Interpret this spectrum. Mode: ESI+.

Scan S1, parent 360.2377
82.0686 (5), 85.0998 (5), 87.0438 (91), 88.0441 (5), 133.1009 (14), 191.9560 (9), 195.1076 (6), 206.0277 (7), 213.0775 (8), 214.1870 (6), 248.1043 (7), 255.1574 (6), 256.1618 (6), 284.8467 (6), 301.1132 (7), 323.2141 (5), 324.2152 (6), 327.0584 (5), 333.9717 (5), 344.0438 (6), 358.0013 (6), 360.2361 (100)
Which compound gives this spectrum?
Ion formula probably C18H34NO6+. Estimated probability 0.60. Retention time: 4.0 min.
Peak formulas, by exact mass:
  87.0438 C4H7O2+
  133.1009 C10H13+
  255.1574 C14H23O4+ loss of C4H11NO2
  324.2152 C18H30NO4+ loss of 2 H2O
  360.2361 C18H34NO6+ precursor

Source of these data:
Source: Homo sapiens
Acquired on: maXis
Study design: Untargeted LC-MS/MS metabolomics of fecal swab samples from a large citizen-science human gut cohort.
Material: feces
Clinical group: healthy
Extract: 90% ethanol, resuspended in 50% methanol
Dataset: AmericanGut3K dataset
Accession: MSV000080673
